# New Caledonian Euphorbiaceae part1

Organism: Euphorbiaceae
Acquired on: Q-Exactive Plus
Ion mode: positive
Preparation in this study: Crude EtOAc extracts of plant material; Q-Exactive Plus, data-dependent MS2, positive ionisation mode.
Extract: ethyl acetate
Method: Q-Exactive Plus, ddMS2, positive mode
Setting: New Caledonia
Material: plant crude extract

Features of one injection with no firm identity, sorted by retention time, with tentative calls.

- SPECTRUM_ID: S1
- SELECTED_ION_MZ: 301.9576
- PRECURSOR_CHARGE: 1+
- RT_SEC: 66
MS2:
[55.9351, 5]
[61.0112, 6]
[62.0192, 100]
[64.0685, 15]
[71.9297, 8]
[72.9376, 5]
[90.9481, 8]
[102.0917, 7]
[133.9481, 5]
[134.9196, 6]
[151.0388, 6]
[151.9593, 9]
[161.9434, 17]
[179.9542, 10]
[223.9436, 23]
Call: Likely inorganic or metal-containing ion.

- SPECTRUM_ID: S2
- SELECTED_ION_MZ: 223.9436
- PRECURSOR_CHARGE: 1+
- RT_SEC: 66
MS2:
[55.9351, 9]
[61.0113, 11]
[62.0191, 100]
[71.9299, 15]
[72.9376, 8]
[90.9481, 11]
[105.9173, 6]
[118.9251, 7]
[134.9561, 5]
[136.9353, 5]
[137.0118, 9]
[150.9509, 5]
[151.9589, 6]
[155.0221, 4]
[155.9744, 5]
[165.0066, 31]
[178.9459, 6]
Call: Likely inorganic or metal-containing ion.

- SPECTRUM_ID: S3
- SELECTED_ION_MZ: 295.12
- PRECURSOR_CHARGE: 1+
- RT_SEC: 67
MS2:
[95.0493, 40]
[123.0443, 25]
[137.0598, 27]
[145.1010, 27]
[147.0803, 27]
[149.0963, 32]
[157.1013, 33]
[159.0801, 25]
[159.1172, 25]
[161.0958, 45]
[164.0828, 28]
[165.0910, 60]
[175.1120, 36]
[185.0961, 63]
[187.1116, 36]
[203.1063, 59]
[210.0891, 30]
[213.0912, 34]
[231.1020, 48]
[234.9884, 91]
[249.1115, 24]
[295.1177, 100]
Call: Fragments with one fitting formula: 165.0910 C10H13O2+, 161.0958 C11H13O+, 159.1172 C12H15+, 159.0801 C11H11O+, 157.1013 C12H13+, 149.0963 C10H13O+, 145.1010 C11H13+, 137.0598 C8H9O2+, 123.0443 C7H7O2+, 95.0493 C6H7O+. No formula scored well. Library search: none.

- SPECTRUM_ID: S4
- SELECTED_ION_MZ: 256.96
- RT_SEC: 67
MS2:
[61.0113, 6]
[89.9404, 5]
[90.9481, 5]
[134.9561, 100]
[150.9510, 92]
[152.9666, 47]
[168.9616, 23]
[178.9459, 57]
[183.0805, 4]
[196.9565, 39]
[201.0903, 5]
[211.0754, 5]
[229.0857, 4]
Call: Likely inorganic or metal-containing ion.

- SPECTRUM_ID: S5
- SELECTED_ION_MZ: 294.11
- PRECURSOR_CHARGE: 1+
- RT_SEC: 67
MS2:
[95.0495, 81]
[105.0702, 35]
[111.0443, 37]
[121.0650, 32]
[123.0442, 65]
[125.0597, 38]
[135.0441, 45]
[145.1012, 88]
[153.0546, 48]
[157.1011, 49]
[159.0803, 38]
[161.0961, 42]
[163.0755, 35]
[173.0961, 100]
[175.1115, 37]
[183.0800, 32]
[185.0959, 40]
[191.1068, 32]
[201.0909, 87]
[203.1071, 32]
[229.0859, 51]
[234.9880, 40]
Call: Fragments with one fitting formula: 159.0803 C11H11O+, 157.1011 C12H13+, 153.0546 C8H9O3+, 145.1012 C11H13+, 125.0597 C7H9O2+, 123.0442 C7H7O2+, 121.0650 C8H9O+, 111.0443 C6H7O2+, 105.0702 C8H9+, 95.0495 C6H7O+. No formula scored well. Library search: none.

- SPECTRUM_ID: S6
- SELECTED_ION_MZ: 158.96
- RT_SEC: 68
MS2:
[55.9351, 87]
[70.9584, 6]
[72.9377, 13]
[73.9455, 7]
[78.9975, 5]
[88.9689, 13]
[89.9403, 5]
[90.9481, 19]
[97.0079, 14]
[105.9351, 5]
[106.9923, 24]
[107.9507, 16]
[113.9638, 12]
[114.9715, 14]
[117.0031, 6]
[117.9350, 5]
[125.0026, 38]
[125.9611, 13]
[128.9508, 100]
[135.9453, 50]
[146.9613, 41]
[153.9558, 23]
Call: Likely inorganic or metal-containing ion.

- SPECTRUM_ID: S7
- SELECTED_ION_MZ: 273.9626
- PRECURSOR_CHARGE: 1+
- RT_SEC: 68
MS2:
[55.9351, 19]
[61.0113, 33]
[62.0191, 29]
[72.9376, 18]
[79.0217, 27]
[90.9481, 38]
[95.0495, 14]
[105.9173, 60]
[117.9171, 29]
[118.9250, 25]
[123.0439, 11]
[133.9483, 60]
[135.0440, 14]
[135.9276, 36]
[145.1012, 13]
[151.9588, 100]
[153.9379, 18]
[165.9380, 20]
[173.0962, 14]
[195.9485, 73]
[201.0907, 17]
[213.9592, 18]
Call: Likely inorganic or metal-containing ion.

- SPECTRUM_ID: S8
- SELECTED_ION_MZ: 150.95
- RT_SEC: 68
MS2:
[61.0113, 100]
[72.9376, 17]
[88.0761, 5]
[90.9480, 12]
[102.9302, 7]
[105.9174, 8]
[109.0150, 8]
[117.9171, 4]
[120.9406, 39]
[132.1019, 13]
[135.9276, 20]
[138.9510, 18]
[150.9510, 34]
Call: Likely inorganic or metal-containing ion. A better scan would help confirm this.

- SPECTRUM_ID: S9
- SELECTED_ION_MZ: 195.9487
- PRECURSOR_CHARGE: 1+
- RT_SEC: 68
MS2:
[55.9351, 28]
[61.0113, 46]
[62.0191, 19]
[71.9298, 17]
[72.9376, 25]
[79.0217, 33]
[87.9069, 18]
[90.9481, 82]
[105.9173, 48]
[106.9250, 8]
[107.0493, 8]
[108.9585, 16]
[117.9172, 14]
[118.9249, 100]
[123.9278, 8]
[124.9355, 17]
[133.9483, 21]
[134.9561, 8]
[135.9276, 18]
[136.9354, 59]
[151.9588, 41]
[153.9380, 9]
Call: Likely inorganic or metal-containing ion.

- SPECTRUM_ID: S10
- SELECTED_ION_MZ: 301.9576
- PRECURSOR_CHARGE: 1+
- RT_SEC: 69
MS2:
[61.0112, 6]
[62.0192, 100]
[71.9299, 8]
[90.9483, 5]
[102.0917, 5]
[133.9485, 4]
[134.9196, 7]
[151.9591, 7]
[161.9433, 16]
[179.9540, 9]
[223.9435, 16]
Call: Likely inorganic or metal-containing ion.

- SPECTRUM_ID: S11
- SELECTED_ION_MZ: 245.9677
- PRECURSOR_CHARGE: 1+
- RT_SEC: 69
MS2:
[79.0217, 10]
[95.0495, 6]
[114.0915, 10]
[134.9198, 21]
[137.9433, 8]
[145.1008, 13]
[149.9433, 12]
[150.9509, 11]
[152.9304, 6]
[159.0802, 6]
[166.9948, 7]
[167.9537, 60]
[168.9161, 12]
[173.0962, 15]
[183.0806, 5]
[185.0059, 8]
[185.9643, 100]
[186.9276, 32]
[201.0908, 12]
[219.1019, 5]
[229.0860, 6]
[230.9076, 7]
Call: Likely inorganic or metal-containing ion.

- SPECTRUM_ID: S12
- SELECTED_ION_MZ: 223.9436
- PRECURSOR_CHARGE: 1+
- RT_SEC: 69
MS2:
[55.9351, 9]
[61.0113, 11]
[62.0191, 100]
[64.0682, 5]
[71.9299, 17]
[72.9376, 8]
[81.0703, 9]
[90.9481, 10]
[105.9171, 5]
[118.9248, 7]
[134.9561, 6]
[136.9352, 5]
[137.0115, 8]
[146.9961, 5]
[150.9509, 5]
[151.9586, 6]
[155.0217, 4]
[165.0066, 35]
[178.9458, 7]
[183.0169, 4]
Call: Likely inorganic or metal-containing ion.

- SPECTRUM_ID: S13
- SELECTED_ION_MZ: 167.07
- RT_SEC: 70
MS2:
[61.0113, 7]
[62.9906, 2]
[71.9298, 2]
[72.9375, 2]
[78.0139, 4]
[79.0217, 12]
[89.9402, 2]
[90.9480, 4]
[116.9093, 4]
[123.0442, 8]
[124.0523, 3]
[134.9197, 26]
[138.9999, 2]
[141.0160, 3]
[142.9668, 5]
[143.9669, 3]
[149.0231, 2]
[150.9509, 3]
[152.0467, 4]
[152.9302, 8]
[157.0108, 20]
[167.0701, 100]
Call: Fragments with one fitting formula: 123.0442 C7H7O2+. No formula scored well. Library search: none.

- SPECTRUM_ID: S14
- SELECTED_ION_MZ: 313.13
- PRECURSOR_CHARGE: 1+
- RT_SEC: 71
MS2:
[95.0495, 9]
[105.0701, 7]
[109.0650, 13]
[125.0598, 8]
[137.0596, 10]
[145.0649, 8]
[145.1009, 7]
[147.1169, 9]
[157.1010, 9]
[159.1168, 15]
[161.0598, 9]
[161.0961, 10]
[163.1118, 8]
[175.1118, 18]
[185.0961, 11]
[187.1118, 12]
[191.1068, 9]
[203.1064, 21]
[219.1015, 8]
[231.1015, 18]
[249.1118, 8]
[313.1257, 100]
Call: Fragments with one fitting formula: 163.1118 C11H15O+, 159.1168 C12H15+, 157.1010 C12H13+, 147.1169 C11H15+, 145.1009 C11H13+, 125.0598 C7H9O2+, 109.0650 C7H9O+, 105.0701 C8H9+, 95.0495 C6H7O+. No formula scored well. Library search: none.

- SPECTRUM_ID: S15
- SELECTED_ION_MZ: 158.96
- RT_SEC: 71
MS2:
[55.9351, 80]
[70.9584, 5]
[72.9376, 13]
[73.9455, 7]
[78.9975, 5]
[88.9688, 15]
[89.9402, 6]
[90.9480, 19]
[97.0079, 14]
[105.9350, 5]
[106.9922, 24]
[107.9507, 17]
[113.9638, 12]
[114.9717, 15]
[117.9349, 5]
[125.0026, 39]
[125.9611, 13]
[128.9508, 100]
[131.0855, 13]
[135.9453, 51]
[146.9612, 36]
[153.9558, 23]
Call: Likely inorganic or metal-containing ion.

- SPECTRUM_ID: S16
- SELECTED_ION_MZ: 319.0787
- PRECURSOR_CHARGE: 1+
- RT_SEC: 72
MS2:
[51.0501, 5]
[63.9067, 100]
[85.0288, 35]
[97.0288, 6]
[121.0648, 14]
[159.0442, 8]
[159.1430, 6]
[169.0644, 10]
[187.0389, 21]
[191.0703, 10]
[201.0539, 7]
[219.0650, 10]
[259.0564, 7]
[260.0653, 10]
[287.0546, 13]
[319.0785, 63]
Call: Fragments with one fitting formula: 121.0648 C8H9O+, 97.0288 C5H5O2+, 85.0288 C4H5O2+. No formula scored well. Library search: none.

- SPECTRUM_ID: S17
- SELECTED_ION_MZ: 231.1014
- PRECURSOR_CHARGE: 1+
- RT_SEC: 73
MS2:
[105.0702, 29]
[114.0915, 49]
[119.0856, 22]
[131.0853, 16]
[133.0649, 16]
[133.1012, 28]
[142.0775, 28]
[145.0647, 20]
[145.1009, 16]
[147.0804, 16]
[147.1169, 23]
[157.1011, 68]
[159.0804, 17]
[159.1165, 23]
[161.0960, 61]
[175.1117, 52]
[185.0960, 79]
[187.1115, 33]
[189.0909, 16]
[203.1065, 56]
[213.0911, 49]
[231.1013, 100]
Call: Fragments with one fitting formula: 159.1165 C12H15+, 157.1011 C12H13+, 145.1009 C11H13+, 133.1012 C10H13+, 131.0853 C10H11+, 119.0856 C9H11+, 114.0915 C6H12NO+, 105.0702 C8H9+. No formula scored well. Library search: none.

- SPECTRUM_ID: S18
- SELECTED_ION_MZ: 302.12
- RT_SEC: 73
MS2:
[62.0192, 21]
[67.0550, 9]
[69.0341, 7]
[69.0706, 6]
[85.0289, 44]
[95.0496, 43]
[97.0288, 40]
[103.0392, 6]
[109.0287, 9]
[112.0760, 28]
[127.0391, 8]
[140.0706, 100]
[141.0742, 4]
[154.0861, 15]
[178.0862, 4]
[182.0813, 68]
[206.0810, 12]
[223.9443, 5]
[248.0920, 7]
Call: Fragments with one fitting formula: 140.0706 C7H10NO2+, 112.0760 C6H10NO+, 109.0287 C6H5O2+, 103.0392 C4H7O3+, 97.0288 C5H5O2+, 95.0496 C6H7O+, 85.0289 C4H5O2+. No formula scored well. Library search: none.

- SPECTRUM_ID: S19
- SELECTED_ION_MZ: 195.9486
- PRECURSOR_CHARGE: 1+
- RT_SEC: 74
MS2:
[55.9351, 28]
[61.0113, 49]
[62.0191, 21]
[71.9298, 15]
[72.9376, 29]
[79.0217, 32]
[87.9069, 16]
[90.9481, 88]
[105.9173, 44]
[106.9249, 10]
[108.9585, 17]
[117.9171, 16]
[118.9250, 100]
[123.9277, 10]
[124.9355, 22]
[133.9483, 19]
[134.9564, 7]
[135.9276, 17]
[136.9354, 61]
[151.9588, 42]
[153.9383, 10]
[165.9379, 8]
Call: Likely inorganic or metal-containing ion.

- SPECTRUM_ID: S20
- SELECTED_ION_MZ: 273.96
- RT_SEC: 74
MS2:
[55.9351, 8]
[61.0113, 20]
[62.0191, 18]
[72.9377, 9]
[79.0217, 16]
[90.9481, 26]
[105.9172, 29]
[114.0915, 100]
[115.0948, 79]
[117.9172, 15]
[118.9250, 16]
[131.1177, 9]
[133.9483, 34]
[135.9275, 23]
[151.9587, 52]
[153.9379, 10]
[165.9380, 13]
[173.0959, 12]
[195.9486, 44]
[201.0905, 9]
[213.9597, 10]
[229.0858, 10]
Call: Likely inorganic or metal-containing ion.

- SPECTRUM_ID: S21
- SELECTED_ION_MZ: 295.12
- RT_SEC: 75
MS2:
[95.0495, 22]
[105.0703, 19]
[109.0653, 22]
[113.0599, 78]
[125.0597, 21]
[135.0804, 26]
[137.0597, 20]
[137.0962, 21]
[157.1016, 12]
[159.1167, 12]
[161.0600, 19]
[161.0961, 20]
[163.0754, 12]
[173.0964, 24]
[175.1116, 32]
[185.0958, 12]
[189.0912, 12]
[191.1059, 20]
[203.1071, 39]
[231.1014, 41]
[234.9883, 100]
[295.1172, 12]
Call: Fragments with one fitting formula: 159.1167 C12H15+, 157.1016 C12H13+, 137.0962 C9H13O+, 137.0597 C8H9O2+, 135.0804 C9H11O+, 125.0597 C7H9O2+, 113.0599 C6H9O2+, 109.0653 C7H9O+, 105.0703 C8H9+, 95.0495 C6H7O+. No formula scored well. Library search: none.

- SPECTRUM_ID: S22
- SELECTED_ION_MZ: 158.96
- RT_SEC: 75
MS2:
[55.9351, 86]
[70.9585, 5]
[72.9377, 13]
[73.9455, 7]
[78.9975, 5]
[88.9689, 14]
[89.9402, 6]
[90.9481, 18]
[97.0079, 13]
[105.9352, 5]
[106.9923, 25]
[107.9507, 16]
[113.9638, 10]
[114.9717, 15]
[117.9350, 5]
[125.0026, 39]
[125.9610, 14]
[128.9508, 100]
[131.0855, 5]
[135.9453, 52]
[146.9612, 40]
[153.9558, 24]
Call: Likely inorganic or metal-containing ion.
